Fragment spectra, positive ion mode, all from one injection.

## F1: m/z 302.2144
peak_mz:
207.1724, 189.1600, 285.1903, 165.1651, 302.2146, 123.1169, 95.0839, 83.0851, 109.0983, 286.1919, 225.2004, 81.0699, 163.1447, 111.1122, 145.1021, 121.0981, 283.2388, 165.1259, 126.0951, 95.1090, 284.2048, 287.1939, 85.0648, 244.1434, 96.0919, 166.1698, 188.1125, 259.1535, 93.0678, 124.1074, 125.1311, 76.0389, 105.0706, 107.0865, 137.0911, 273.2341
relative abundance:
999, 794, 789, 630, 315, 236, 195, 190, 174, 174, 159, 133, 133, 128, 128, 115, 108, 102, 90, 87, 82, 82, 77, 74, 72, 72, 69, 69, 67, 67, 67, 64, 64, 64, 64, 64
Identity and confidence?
Low-mass fragments fit 123.1169 C9H15+, 83.0851 C6H11+, 81.0699 C6H9+. No confident formula. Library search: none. Retention time: 3.6 min.

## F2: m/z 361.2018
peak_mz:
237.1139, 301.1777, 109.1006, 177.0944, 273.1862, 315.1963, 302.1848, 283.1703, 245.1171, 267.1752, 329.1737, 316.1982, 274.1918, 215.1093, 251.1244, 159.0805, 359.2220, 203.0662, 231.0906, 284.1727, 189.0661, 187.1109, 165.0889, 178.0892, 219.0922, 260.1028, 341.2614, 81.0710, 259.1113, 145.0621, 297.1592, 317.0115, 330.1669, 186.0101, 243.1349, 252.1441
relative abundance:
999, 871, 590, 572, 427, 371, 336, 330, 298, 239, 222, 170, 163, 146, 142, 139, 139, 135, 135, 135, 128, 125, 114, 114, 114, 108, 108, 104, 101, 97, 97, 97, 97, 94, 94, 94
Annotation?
Precursor loses CH4O to 329.1737, CH2O2 to 315.1963. Low-mass fragments fit 109.1006 C8H13+. No confident formula. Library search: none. Retention time: 4.3 min.

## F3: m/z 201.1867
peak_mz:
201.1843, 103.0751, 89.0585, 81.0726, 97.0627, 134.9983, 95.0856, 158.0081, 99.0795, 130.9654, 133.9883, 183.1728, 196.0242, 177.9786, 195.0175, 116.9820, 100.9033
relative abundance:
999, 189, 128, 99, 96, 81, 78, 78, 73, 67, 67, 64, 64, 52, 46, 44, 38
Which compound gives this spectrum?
No confident formula. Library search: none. Retention time: 5.2 min.

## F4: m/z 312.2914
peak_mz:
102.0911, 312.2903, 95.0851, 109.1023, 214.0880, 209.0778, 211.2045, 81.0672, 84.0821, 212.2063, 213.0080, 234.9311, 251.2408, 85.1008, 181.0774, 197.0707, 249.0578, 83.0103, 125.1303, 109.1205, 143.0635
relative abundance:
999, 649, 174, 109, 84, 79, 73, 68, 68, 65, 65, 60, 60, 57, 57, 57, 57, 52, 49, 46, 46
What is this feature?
Ion formula probably C19H38NO2+. (p = 0.77). Retention time: 6.4 min.
